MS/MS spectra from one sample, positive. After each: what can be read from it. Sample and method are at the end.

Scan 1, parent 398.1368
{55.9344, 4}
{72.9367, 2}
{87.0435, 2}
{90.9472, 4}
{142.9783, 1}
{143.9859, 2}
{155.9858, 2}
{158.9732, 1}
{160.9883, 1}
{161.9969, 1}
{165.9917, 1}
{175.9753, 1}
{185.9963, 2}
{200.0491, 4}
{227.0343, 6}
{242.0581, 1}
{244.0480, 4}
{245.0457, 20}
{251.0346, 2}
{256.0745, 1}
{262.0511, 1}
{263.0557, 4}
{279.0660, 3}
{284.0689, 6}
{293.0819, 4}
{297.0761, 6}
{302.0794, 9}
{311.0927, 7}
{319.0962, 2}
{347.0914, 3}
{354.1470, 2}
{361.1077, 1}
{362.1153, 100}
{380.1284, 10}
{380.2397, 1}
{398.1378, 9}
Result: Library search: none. Candidate ion formulas, none certain: C17H24N3O6S+ (80% of fragment height). Precursor loses 2 H2O to 362.1153. Observed at 6.3 min.

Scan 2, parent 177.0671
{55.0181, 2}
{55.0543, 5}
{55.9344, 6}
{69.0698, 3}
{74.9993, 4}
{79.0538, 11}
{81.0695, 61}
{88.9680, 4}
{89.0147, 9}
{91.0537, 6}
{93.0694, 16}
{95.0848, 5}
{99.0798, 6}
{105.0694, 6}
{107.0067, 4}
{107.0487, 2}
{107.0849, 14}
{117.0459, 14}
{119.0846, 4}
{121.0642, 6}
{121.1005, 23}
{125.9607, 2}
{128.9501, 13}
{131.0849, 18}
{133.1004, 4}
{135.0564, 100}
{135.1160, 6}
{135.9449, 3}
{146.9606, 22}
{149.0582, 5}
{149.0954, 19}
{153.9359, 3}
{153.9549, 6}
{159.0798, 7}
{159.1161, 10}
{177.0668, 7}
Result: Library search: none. Candidate ion formulas, none certain: C7H14O3P+ (47% of fragment height). Precursor loses C2H2O to 135.0564, C2H4O2 to 117.0459. Low-mass fragments fit 105.0694 C8H9+, 95.0848 C7H11+, 93.0694 C7H9+, 91.0537 C7H7+, 81.0695 C6H9+, 79.0538 C6H7+. Observed at 6.3 min.

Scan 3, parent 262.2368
{55.0542, 1}
{55.9343, 1}
{57.0700, 4} "C4H9+"
{58.0651, 5} "C3H8N+"
{69.0696, 1}
{70.0648, 4} "C4H8N+"
{71.0852, 2}
{81.0694, 1}
{83.0850, 1}
{88.0752, 12} "C4H10NO+"
{95.0850, 1}
{102.0909, 6} "C5H12NO+"
{109.0641, 1}
{109.1005, 2}
{120.0801, 1}
{121.1007, 1}
{132.1008, 1}
{145.1004, 1}
{150.1120, 1}
{156.1735, 1}
{160.0748, 1}
{164.1053, 1}
{174.0908, 1}
{188.0695, 2}
{189.0905, 2}
{200.1999, 51} "C12H26NO+ (loss of C2H6O2)"
{201.9660, 1}
{202.0853, 2}
{206.1169, 1}
{226.8926, 1}
{244.1322, 2}
{244.1689, 3}
{244.2259, 4} "C14H30NO2+ (loss of H2O)"
{245.0802, 1}
{245.1345, 1}
{262.2368, 100} "C14H32NO3+ (precursor)"
Result: [M+H]+ of C14H31NO3; best candidate, uncertain: 2-[2-(2-hydroxyethoxy)ethyl-octylamino]ethanol, CCCCCCCCN(CCO)CCOCCO. Likely class: Organonitrogen compounds. Observed at 6.3 min.
Chance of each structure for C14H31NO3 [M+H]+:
- 2-[2-(2-hydroxyethoxy)ethyl-octylamino]ethanol, CCCCCCCCN(CCO)CCOCCO (0.67)
- other (0.33)

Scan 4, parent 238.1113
{55.9343, 1}
{56.0495, 2} "C3H6N+"
{58.0651, 6} "C3H8N+"
{74.0054, 1}
{79.0286, 1}
{83.0599, 6} "C4H7N2+"
{87.0258, 1} "C4H7S+"
{95.0847, 1}
{108.0550, 3} "C5H6N3+"
{114.0364, 1}
{121.0754, 1}
{123.0907, 2} "C7H11N2+"
{124.0499, 1}
{126.0656, 2}
{131.0630, 3} "C5H11N2S+"
{138.1015, 1}
{148.0861, 23} "C8H10N3+ (loss of C2H6N2S)"
{150.0896, 1}
{156.0582, 5} "C6H10N3S+ (loss of C4H6N2)"
{164.0699, 1}
{165.1126, 2} "C8H13N4+ (loss of C2H3NS)"
{178.0846, 1}
{182.0491, 1}
{182.1027, 26}
{192.1375, 1}
{196.0950, 1}
{206.0818, 1}
{210.0797, 1}
{211.0995, 1}
{214.9214, 1}
{220.1315, 3}
{220.1688, 2}
{238.1108, 100} "C10H16N5S+ (precursor)"
Result: The ion is C10H16N5S+. Likely class: Triazines. Observed at 6.5 min.

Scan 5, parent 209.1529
{67.0541, 16} "C5H7+"
{71.0489, 27} "C4H7O+"
{81.0695, 23} "C6H9+"
{83.0487, 57} "C5H7O+"
{85.0643, 12} "C5H9O+"
{93.0693, 41} "C7H9+"
{95.0849, 21} "C7H11+"
{99.0435, 54} "C5H7O2+"
{99.0799, 28} "C6H11O+"
{105.0694, 13} "C8H9+"
{107.0850, 45} "C8H11+"
{109.0641, 28} "C7H9O+"
{109.1006, 36} "C8H13+"
{111.0434, 41} "C6H7O2+ (loss of C7H14)"
{111.0799, 25} "C7H11O+ (loss of C6H10O)"
{119.0850, 14} "C9H11+ (loss of C4H10O2)"
{121.1005, 30} "C9H13+ (loss of C4H8O2)"
{123.0797, 16} "C8H11O+ (loss of C5H10O)"
{125.0955, 14} "C8H13O+ (loss of C5H8O)"
{131.0849, 18} "C10H11+ (loss of C3H10O2)"
{133.1004, 33} "C10H13+ (loss of C3H8O2)"
{135.0796, 27} "C9H11O+ (loss of C4H10O)"
{135.1161, 26} "C10H15+ (loss of C3H6O2)"
{145.1006, 17} "C11H13+ (loss of C2H8O2)"
{149.0953, 35} "C10H13O+ (loss of C3H8O)"
{149.1318, 19} "C11H17+ (loss of C2H4O2)"
{151.1110, 21} "C10H15O+ (loss of C3H6O)"
{153.0902, 41} "C9H13O2+ (loss of C4H8)"
{153.1265, 21} "C10H17O+ (loss of C3H4O)"
{163.1110, 31} "C11H15O+ (loss of C2H6O)"
{173.1315, 31} "C13H17+ (loss of 2 H2O)"
{185.9267, 17}
{191.1058, 27}
{191.1420, 58} "C13H19O+ (loss of H2O)"
{203.9373, 100}
{209.1525, 87} "C13H21O2+ (precursor)"
Result: The ion is C13H21O2+. Observed at 6.5 min.

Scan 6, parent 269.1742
{55.0544, 5} "C4H7+"
{57.0335, 8} "C3H5O+"
{67.0541, 19} "C5H7+"
{69.0697, 9} "C5H9+"
{71.0488, 3}
{79.0539, 9} "C6H7+"
{81.0695, 32} "C6H9+"
{83.0486, 3}
{83.0851, 9} "C6H11+"
{91.0535, 5} "C7H7+"
{93.0694, 21} "C7H9+"
{95.0851, 17} "C7H11+"
{97.0645, 8} "C6H9O+"
{99.0800, 4}
{107.0851, 13} "C8H11+"
{109.1009, 6} "C8H13+"
{111.0800, 4} "C7H11O+"
{119.0848, 4}
{121.1006, 10} "C9H13+"
{123.0799, 16} "C8H11O+"
{123.1162, 4}
{129.1380, 100}
{131.0849, 4}
{133.1006, 7} "C10H13+"
{135.0800, 4}
{135.1162, 8} "C10H15+"
{141.0904, 12} "C8H13O2+"
{149.0953, 4} "C10H13O+"
{149.1316, 17} "C11H17+"
{159.1161, 13} "C12H15+"
{177.0900, 7}
{177.1266, 6} "C12H17O+ (loss of C3H8O3)"
{195.1006, 16} "C11H15O3+ (loss of C4H10O)"
{195.1363, 4}
{233.1516, 4}
{269.1732, 23} "C15H25O4+ (precursor)"
Result: The ion is C15H25O4+. Observed at 6.6 min.

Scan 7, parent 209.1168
{67.0541, 14} "C5H7+"
{71.0489, 20} "C4H7O+"
{81.0695, 26} "C6H9+"
{83.0487, 27} "C5H7O+"
{93.0694, 31} "C7H9+"
{95.0485, 13} "C6H7O+"
{95.0850, 19} "C7H11+"
{99.0435, 60} "C5H7O2+"
{99.0798, 11} "C6H11O+"
{105.0694, 22} "C8H9+"
{107.0850, 37} "C8H11+"
{109.0643, 76} "C7H9O+"
{109.1006, 16} "C8H13+"
{111.0436, 13} "C6H7O2+ (loss of C6H10O)"
{119.0849, 16} "C9H11+ (loss of C3H6O3)"
{121.0641, 12} "C8H9O+ (loss of C4H8O2)"
{121.1006, 27} "C9H13+ (loss of C3H4O3)"
{123.0797, 42} "C8H11O+ (loss of C4H6O2)"
{131.0848, 16} "C10H11+ (loss of C2H6O3)"
{133.1005, 17} "C10H13+ (loss of C2H4O3)"
{135.0797, 21} "C9H11O+ (loss of C3H6O2)"
{135.1161, 21} "C10H15+ (loss of C2H2O3)"
{145.1005, 73} "C11H13+ (loss of CH2O2 + H2O)"
{147.1161, 18} "C11H15+ (loss of CH2O3)"
{149.0954, 49} "C10H13O+ (loss of C2H4O2)"
{151.0746, 65} "C9H11O2+ (loss of C3H6O)"
{151.1109, 10} "C10H15O+ (loss of C2H2O2)"
{153.0903, 16} "C9H13O2+ (loss of C3H4O)"
{163.1108, 74} "C11H15O+ (loss of CH2O2)"
{167.1056, 10} "C10H15O2+ (loss of C2H2O)"
{173.0955, 14} "C12H13O+ (loss of 2 H2O)"
{185.9269, 22}
{191.1056, 96} "C12H15O2+ (loss of H2O)"
{191.1421, 17}
{203.9374, 100}
{209.1152, 43} "C12H17O3+ (precursor)"
Result: The ion is C12H17O3+. Observed at 6.6 min.

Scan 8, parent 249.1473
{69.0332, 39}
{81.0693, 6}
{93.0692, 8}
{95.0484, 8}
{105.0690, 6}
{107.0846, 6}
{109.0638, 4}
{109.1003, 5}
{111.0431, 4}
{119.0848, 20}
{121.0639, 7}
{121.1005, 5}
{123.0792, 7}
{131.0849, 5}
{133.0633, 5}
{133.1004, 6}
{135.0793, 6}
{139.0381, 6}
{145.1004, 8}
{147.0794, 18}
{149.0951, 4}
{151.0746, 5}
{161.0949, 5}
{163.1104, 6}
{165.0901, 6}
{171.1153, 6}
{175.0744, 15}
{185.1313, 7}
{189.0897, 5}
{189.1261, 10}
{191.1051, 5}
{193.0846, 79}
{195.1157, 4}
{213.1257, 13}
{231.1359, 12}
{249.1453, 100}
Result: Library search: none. Candidate ion formulas, none certain: C15H21O3+ (79% of fragment height). Assuming C15H21O3+: fragments: 195.1157 C15H15+, 193.0846 C11H13O3+, 189.1261 C13H17O+, 189.0897 C12H13O2+, 185.1313 C14H17+, 175.0744 C11H11O2+, 165.0901 C10H13O2+, 163.1104 C11H15O+, 161.0949 C11H13O+, 151.0746 C9H11O2+, 149.0951 C10H13O+, 147.0794 C10H11O+, 145.1004 C11H13+, 139.0381 C7H7O3+, 135.0793 C9H11O+, 133.1004 C10H13+, 131.0849 C10H11+, 123.0792 C8H11O+, 121.1005 C9H13+, 121.0639 C8H9O+, 119.0848 C9H11+, 111.0431 C6H7O2+, 109.1003 C8H13+, 109.0638 C7H9O+, 107.0846 C8H11+, 105.0690 C8H9+, 95.0484 C6H7O+, 93.0692 C7H9+, 81.0693 C6H9+, 69.0332 C4H5O+. Precursor loses H2O to 231.1359, 2 H2O to 213.1257, C4H8 to 193.0846, C2H4O2 to 189.1261. Observed at 6.6 min.

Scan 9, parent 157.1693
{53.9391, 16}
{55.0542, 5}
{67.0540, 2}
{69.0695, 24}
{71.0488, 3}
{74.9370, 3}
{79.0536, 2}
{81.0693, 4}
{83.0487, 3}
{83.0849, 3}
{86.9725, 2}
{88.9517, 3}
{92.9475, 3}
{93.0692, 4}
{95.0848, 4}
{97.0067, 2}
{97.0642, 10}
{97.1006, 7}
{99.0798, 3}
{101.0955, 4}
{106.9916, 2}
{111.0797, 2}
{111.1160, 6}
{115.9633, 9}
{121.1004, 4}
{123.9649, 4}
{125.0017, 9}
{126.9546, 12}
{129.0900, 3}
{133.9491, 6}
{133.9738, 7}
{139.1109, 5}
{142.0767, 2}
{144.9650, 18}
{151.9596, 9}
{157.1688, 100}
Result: Ion formula probably C9H21N2+. Observed at 6.6 min.

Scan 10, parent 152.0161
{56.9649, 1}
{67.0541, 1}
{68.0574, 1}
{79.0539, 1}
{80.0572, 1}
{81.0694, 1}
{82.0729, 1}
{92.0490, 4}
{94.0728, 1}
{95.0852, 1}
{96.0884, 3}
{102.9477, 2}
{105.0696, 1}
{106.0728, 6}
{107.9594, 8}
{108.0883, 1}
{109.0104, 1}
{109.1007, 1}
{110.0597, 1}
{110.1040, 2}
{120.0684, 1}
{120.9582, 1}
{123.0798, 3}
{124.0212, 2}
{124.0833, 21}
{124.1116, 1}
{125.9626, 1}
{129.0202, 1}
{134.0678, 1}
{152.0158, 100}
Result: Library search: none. Formula: undetermined. Precursor loses CO to 124.0212. Low-mass fragments fit 92.0490 C6H6N+. Observed at 6.7 min.

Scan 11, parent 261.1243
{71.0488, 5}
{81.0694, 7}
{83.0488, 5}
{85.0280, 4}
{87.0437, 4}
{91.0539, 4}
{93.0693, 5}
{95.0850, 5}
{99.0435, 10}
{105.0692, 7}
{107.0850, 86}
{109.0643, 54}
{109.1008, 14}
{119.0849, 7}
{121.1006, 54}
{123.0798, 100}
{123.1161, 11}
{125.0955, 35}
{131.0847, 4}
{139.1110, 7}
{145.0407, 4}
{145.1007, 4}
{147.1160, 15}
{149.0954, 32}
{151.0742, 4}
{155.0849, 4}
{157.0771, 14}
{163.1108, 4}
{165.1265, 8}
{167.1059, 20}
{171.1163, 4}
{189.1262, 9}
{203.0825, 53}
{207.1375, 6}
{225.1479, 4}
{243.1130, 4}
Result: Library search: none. Candidate ion formulas, none certain: C12H22O4P+ (94% of fragment height); C17H18NaO+ (85% of fragment height). The first would be C12H21O4P as [M+H]+. Assuming C12H22O4P+: assigned ions: 203.0825 C9H16O3P+, 165.1265 C11H17O+, 155.0849 C12H11+, 149.0954 C10H13O+, 147.1160 C11H15+, 139.1110 C9H15O+, 125.0955 C8H13O+, 123.1161 C9H15+, 123.0798 C8H11O+, 121.1006 C9H13+, 119.0849 C9H11+, 109.1008 C8H13+, 109.0643 C7H9O+, 107.0850 C8H11+, 105.0692 C8H9+, 95.0850 C7H11+, 93.0693 C7H9+, 83.0488 C5H7O+, 81.0694 C6H9+, 71.0488 C4H7O+. Observed at 6.7 min.

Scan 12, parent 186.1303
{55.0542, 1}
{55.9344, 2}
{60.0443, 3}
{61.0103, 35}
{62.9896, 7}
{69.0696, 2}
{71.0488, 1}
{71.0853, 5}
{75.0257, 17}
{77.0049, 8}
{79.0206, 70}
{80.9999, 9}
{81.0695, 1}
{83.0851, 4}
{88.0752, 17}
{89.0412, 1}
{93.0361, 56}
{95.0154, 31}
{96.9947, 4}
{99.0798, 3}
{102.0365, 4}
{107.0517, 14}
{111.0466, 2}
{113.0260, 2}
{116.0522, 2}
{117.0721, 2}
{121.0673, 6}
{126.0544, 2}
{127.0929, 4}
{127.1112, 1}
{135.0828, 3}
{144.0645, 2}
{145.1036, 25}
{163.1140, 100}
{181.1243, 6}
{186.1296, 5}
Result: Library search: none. Formula: undetermined. Low-mass fragments fit 71.0853 C5H11+. Observed at 6.8 min.

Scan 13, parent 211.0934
{67.0541, 16} "C5H7+"
{69.0696, 8} "C5H9+"
{71.0489, 32} "C4H7O+"
{79.0537, 10} "C6H7+"
{81.0330, 9} "C5H5O+"
{81.0695, 21} "C6H9+"
{83.0487, 9} "C5H7O+"
{83.0851, 10} "C6H11+"
{85.0644, 7} "C5H9O+"
{91.0538, 25} "C7H7+"
{93.0694, 17} "C7H9+"
{95.0486, 9} "C6H7O+"
{95.0851, 16} "C7H11+"
{105.0693, 39} "C8H9+"
{107.0850, 70} "C8H11+"
{109.0643, 9} "C7H9O+"
{109.1006, 23} "C8H13+"
{119.0850, 21} "C9H11+ (loss of H5NaO4)"
{121.1006, 7}
{123.0798, 7} "C8H11O+ (loss of CH5NaO3)"
{123.1161, 12}
{125.0955, 10} "C8H13O+ (loss of CH3NaO3)"
{131.0849, 14}
{133.1005, 100}
{135.1160, 21}
{137.0954, 15} "C9H13O+ (loss of H3NaO3)"
{147.1160, 12}
{151.1109, 38}
{157.1007, 7}
{161.0952, 21}
{175.1111, 16}
{175.1473, 23}
{179.1058, 30}
{193.1212, 18}
{193.1577, 14}
{211.0932, 95} "C9H16NaO4+ (precursor)"
Result: C9H16NaO4+; most likely C9H16O4 as [M+Na]+. No structure assigned. A better scan would help confirm this. Observed at 6.8 min.

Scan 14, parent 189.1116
{55.0177, 4} "C3H3O+"
{55.0543, 15} "C4H7+"
{67.0540, 4}
{69.0696, 15} "C5H9+"
{79.0538, 4} "C6H7+"
{83.0851, 100} "C6H11+"
{91.0537, 6} "C7H7+ (loss of C2H10O4)"
{93.0694, 14} "C7H9+ (loss of C2H8O4)"
{95.0488, 8} "C6H7O+ (loss of C3H10O3)"
{95.0852, 7} "C7H11+ (loss of C2H6O4)"
{105.0695, 14} "C8H9+ (loss of CH8O4)"
{107.0484, 3}
{107.0850, 8} "C8H11+ (loss of CH6O4)"
{109.0641, 4} "C7H9O+ (loss of C2H8O3)"
{111.0799, 50} "C7H11O+ (loss of C2H6O3)"
{119.0851, 26}
{121.0641, 5} "C8H9O+ (loss of CH8O3)"
{121.9721, 4}
{129.0904, 5} "C7H13O2+ (loss of C2H4O2)"
{131.0851, 12}
{133.0642, 5}
{133.1006, 9}
{139.0748, 17} "C8H11O2+ (loss of CH6O2)"
{143.0850, 9}
{143.1057, 7} "C8H15O2+ (loss of CH2O2)"
{145.1005, 17}
{147.0798, 17}
{147.1160, 20}
{156.0927, 8}
{157.0851, 17} "C8H13O3+ (loss of CH4O)"
{161.0956, 13}
{161.1316, 19}
{171.0794, 4}
{171.1160, 31}
{174.1029, 4}
{189.1108, 13} "C9H17O4+ (precursor)"
Result: [M+H]+ of C9H16O4; a weak lead is Azelaic acid, O=C(O)CCCCCCCC(=O)O or something close to it. Observed at 6.8 min.
Chance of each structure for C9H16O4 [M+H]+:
- Suberic acid monomethyl ester, COC(=O)CCCCCCC(=O)O (0.08)
- Azelaic acid, O=C(O)CCCCCCCC(=O)O (0.04)
- other (0.88)

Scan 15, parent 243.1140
{57.0699, 2}
{67.0540, 2}
{71.0488, 4} "C4H7O+"
{79.0538, 3}
{81.0695, 14} "C6H9+"
{85.0643, 2}
{95.0851, 2}
{99.0436, 41} "C5H7O2+"
{103.0303, 2}
{105.0693, 2}
{107.0850, 7} "C8H11+"
{109.0643, 100} "C7H9O+"
{109.1007, 5} "C8H13+"
{119.0849, 2}
{121.1006, 3}
{123.0798, 23} "C8H11O+"
{125.0956, 3}
{131.0850, 5} "C10H11+"
{133.1007, 2}
{143.0250, 2}
{145.1003, 1}
{147.0795, 2}
{147.1162, 6} "C11H15+ (loss of C2H5ClO2)"
{149.0954, 44} "C10H13O+ (loss of C3H7ClO)"
{151.0746, 17} "C9H11O2+ (loss of C4H9Cl)"
{156.0924, 2}
{161.1320, 2}
{165.1267, 6} "C11H17O+ (loss of C2H3ClO)"
{171.1159, 9} "C13H15+ (loss of H5ClO2)"
{187.0513, 3}
{189.1264, 16} "C13H17O+ (loss of H3ClO)"
{201.1036, 2}
{205.0616, 2}
{207.1370, 12} "C13H19O2+ (loss of HCl)"
{225.1039, 2}
{243.1138, 68} "C13H20ClO2+ (precursor)"
Result: Ion formula probably C13H20ClO2+. This spectrum alone may not be enough to confirm it. Observed at 6.8 min.

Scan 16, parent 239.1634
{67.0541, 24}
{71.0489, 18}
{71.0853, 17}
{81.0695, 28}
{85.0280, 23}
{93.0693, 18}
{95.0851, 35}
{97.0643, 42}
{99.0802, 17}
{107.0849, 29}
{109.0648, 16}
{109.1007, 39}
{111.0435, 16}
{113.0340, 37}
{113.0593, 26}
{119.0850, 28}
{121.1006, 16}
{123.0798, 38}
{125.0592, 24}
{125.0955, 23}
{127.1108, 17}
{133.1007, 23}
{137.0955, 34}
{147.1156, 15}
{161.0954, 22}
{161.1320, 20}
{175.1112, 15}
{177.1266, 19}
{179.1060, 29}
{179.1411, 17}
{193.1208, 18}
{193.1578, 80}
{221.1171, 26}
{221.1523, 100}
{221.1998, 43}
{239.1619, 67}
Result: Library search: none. Formula: undetermined. Precursor loses H2O to 221.1523, CH2O2 to 193.1578, C2H6O to 193.1208, C2H4O2 to 179.1411. Low-mass fragments fit 161.1320 C12H17+, 137.0955 C9H13O+, 133.1007 C10H13+, 125.0592 C7H9O2+, 121.1006 C9H13+, 119.0850 C9H11+, 113.0593 C6H9O2+, 109.1007 C8H13+, 109.0648 C7H9O+, 107.0849 C8H11+, 99.0802 C6H11O+, 97.0643 C6H9O+, 95.0851 C7H11+, 93.0693 C7H9+, 85.0280 C4H5O2+, 81.0695 C6H9+, 71.0853 C5H11+, 71.0489 C4H7O+, 67.0541 C5H7+. Observed at 7.0 min.

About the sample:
Source given for the study: environmental samples
Sample: extract: PPL solid-phase extraction; method: laboratory 16; material: algae extract
Dataset: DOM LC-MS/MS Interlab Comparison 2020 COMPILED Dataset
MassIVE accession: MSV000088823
